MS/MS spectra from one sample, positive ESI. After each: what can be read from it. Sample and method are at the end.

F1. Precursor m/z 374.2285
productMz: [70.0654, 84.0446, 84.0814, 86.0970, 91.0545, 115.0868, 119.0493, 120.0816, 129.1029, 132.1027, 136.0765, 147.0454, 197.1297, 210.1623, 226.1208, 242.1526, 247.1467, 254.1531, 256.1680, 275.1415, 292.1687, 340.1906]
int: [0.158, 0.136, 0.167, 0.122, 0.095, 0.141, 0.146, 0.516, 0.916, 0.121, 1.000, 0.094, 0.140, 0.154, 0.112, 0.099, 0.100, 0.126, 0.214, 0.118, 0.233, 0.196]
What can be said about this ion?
Tentative composition C17H32N3O6+. This scan alone may not settle the call. RT 3.2 min.

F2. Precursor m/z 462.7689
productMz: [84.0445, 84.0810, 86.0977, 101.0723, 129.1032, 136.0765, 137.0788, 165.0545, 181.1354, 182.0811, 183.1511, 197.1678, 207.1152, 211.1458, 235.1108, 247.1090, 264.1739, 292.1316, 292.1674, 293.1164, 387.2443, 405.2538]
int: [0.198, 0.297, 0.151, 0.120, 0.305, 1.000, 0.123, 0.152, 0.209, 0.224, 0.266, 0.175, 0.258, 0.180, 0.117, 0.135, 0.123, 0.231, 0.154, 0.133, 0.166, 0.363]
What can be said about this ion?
By mass alone: 84.0810 C5H10N+, 84.0445 C4H6NO+. RT 3.2 min.

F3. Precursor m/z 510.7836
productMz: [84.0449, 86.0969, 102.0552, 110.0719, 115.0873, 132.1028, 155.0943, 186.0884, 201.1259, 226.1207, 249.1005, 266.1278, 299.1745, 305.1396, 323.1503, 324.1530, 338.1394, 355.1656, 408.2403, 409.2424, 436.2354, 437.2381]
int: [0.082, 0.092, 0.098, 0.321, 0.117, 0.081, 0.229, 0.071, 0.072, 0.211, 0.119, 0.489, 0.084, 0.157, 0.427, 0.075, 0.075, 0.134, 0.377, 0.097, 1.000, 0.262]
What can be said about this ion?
By mass alone: 102.0552 C4H8NO2+. RT 3.3 min.

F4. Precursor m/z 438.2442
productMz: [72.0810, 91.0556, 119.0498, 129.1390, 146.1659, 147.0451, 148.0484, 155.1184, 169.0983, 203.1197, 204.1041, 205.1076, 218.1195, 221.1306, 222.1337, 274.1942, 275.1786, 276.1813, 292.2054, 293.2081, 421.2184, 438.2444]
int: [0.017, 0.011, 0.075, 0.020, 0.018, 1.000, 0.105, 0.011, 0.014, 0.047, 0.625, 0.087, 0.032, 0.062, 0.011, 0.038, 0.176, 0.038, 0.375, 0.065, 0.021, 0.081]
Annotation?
The ion is C21H33N4O6+. What was isolated is the M+1 isotope of that ion. RT 3.3 min.

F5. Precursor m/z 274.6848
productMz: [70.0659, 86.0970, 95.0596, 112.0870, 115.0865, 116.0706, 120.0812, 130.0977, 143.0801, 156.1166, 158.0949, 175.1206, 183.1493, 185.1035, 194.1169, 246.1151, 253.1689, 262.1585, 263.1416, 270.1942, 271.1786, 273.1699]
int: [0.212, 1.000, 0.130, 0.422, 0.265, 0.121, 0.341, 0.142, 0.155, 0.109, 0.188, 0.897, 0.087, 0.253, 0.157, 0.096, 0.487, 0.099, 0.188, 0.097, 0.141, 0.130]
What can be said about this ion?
No confident match or formula. RT 3.3 min.

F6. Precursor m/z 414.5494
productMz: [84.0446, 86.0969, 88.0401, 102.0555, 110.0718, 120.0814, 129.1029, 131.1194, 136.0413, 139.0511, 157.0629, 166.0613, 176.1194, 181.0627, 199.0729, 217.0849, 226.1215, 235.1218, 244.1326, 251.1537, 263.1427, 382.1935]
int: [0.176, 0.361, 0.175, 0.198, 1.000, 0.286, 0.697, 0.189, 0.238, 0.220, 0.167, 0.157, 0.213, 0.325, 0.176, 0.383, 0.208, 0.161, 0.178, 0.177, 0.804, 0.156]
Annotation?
By mass alone: 84.0446 C4H6NO+. RT 3.3 min.

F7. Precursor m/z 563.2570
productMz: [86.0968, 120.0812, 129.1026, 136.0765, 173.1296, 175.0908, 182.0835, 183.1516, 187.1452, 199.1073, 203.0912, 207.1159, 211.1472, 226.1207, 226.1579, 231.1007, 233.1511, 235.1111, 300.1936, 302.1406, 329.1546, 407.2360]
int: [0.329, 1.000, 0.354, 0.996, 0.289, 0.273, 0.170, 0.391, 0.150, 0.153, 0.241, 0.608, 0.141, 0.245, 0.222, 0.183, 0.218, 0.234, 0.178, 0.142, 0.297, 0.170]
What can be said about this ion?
Unassigned. RT 3.3 min.

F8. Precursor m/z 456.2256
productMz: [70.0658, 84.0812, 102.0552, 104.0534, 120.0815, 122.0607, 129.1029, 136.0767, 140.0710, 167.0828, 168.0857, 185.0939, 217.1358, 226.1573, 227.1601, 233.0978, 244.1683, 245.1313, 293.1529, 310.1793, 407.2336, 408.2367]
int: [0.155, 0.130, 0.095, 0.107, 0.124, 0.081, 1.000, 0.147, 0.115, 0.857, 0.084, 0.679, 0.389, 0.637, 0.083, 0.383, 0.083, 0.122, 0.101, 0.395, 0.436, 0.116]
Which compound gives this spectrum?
By mass alone: 102.0552 C4H8NO2+, 84.0812 C5H10N+. RT 3.4 min.

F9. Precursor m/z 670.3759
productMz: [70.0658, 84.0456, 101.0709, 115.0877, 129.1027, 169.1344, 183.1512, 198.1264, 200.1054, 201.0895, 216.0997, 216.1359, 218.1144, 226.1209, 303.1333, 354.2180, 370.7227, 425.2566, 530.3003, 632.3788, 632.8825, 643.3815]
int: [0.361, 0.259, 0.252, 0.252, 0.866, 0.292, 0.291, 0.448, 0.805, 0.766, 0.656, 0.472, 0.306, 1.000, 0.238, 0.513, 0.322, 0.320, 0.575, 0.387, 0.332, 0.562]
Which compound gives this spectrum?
By mass alone: 101.0709 C4H9N2O+. RT 3.4 min.

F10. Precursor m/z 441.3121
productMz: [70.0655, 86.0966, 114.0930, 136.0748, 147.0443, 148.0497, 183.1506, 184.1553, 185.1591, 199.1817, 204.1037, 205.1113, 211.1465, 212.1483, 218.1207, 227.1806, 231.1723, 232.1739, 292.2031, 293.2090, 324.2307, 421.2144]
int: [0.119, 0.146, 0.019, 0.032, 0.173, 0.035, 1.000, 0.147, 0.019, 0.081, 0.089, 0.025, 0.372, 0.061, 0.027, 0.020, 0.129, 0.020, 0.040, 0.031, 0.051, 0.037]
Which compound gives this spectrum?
By mass alone: 86.0966 C5H12N+, 70.0655 C4H8N+. RT 3.4 min.

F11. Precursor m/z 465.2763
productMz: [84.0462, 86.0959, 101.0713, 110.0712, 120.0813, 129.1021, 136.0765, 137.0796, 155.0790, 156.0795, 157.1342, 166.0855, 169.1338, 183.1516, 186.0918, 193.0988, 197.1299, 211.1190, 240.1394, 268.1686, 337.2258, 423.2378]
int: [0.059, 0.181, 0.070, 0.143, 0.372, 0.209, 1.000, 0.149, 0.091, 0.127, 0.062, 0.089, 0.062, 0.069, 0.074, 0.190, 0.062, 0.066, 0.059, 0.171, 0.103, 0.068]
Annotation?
By mass alone: 156.0795 C11H10N+, 129.1021 C6H13N2O+, 86.0959 C5H12N+. RT 3.4 min.

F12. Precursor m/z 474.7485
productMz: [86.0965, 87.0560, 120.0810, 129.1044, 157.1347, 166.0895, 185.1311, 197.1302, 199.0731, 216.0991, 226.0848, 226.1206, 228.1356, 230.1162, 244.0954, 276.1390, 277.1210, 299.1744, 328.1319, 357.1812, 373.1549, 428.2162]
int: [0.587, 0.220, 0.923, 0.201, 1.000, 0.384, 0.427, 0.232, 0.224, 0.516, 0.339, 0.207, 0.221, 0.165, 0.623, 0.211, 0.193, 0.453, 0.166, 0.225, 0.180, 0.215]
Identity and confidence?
By mass alone: 86.0965 C5H12N+. RT 3.4 min.

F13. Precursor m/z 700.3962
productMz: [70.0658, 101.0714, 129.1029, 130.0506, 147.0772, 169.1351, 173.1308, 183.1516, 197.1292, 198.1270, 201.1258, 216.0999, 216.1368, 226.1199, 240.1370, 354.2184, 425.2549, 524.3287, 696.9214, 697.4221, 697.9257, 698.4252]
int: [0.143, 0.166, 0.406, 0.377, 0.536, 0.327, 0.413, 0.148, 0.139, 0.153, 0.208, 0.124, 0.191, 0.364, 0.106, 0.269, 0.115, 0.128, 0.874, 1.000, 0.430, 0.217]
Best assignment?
No confident match or formula. RT 3.4 min.

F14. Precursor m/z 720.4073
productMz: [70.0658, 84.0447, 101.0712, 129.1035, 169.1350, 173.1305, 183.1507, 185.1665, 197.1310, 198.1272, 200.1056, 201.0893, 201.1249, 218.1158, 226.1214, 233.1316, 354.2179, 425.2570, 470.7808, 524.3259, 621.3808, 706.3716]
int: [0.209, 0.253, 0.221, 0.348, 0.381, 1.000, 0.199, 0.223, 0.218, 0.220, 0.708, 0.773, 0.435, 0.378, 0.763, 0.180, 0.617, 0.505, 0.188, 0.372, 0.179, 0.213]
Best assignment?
By mass alone: 101.0712 C4H9N2O+, 84.0447 C4H6NO+. RT 3.4 min.

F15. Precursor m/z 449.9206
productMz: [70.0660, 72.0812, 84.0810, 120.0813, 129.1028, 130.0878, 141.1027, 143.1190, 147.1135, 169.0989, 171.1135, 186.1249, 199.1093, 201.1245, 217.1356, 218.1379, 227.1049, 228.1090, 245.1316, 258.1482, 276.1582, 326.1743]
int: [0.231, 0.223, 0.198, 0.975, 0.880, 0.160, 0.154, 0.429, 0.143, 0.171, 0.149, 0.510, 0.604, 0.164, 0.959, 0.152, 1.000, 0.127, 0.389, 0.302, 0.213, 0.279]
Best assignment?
By mass alone: 84.0810 C5H10N+, 72.0812 C4H10N+. RT 3.5 min.

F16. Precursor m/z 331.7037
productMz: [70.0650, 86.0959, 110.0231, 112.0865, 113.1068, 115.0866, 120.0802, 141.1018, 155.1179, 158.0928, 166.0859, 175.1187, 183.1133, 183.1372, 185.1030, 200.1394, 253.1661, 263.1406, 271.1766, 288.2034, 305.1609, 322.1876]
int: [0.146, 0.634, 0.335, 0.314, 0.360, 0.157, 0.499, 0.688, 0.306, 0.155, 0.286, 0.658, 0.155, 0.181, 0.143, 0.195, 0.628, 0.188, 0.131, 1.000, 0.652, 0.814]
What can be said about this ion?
By mass alone: 120.0802 C8H10N+, 115.0866 C5H11N2O+, 113.1068 C6H13N2+, 112.0865 C5H10N3+, 110.0231 C5H4NO2+, 86.0959 C5H12N+, 70.0650 C4H8N+. RT 3.5 min.

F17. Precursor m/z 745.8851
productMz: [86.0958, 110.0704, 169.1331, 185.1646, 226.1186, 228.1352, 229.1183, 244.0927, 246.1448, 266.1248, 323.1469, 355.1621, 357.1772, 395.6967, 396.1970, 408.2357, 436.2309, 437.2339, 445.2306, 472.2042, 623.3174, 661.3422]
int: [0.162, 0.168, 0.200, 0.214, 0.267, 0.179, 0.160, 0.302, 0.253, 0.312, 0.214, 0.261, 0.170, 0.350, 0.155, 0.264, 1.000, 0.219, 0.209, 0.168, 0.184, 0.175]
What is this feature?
By mass alone: 169.1331 C9H17N2O+, 110.0704 C5H8N3+, 86.0958 C5H12N+. RT 3.5 min.

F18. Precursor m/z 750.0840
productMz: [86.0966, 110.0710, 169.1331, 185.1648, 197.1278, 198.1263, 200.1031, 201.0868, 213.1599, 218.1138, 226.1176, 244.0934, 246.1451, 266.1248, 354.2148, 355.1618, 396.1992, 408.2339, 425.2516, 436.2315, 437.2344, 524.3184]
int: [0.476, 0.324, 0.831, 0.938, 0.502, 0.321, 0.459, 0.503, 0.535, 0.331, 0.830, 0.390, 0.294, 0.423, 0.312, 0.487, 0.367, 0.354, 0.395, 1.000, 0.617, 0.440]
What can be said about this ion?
By mass alone: 169.1331 C9H17N2O+, 110.0710 C5H8N3+, 86.0966 C5H12N+. RT 3.5 min.

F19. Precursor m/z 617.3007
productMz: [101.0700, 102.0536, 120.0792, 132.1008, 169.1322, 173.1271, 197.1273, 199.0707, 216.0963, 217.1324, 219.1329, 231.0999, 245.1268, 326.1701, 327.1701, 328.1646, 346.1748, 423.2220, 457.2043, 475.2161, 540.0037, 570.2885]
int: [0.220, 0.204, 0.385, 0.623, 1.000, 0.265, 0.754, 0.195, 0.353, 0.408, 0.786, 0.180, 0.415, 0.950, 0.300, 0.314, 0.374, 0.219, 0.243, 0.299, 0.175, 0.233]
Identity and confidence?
By mass alone: 101.0700 C4H9N2O+. RT 3.5 min.

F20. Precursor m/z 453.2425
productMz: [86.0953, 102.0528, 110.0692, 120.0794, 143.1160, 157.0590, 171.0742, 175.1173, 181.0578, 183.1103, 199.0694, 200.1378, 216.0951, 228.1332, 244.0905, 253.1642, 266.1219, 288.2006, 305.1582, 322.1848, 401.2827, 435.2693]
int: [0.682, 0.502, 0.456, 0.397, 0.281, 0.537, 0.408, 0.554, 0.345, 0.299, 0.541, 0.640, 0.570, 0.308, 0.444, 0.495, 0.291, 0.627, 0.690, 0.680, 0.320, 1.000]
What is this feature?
No annotation. RT 3.6 min.

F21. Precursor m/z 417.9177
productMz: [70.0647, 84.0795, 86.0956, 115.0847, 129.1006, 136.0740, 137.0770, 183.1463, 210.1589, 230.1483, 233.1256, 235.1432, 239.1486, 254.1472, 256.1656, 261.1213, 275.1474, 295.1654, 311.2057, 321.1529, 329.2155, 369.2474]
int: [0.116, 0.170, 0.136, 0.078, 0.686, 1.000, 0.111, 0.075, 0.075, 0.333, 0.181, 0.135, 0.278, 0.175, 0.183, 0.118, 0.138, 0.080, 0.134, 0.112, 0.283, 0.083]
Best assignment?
By mass alone: 86.0956 C5H12N+, 70.0647 C4H8N+. RT 3.6 min.

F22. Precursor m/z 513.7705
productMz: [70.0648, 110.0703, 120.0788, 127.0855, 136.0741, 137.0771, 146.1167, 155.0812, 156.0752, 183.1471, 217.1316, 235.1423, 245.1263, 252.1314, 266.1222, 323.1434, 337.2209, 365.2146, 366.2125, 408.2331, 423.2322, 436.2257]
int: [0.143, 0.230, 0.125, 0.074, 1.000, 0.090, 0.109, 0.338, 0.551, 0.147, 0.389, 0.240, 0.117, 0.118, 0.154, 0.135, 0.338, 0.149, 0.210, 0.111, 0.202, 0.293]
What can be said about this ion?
By mass alone: 155.0812 C7H11N2O2+, 110.0703 C5H8N3+, 70.0648 C4H8N+. RT 3.6 min.

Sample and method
Organism or sample type: Mus musculus
Instrument: impact
Method: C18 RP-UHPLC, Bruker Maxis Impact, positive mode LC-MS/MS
Keywords: GNPS, Metabolomics, mus musculus
Accession: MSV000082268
